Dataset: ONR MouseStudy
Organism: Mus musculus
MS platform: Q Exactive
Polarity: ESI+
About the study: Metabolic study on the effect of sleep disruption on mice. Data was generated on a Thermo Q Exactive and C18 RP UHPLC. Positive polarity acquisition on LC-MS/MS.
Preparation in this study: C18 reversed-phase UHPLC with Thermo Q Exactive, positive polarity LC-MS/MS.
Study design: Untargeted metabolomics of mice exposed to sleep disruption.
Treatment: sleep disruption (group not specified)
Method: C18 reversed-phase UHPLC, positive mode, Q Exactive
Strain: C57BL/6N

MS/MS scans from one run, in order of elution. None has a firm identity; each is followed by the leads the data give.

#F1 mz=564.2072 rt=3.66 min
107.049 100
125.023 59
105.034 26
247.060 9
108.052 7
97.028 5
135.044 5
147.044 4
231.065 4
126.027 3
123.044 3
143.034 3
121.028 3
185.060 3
Best ion formula, uncertain: C27H34NO12+. Estimated probability 0.59.
Assigned peaks: 247.060 = C13H11O5+; 135.044 = C8H7O2+; 125.023 = C6H5O3+; 107.049 = C7H7O+; 105.034 = C7H5O+; 97.028 = C5H5O2+

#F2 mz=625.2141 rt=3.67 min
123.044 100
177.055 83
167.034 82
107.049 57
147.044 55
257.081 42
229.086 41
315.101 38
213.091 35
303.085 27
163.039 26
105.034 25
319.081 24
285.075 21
Best ion formula, uncertain: C29H37O15+. Estimated probability 0.59.
Assigned peaks: 319.081 = C16H15O7+; 315.101 = C21H15O3+; 303.085 = C16H15O6+; 285.075 = C16H13O5+; 257.081 = C15H13O4+; 229.086 = C14H13O3+; 213.091 = C14H13O2+; 177.055 = C10H9O3+; 167.034 = C8H7O4+; 163.039 = C9H7O3+; 123.044 = C7H7O2+; 107.049 = C7H7O+; 105.034 = C7H5O+

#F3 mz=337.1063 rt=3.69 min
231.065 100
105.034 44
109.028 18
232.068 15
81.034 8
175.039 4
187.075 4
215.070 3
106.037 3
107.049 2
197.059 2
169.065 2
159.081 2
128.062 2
Best ion formula, uncertain: C20H17O5+. Estimated probability 0.76.
Possible structures for C20H16O5 [M+H]+ (probability): O=C1C=CC2OC(c3ccccc3)C(OC(=O)c3ccccc3)C2O1: 0.12; O=C(OC1C=CC(=O)C2OC(c3ccccc3)OC12)c1ccccc1 (in silico): 0.04; none of these: 0.84
Assigned peaks: 231.065 = C13H11O4+; 187.075 = C12H11O2+; 175.039 = C10H7O3+; 109.028 = C6H5O2+; 105.034 = C7H5O+; 81.034 = C5H5O+
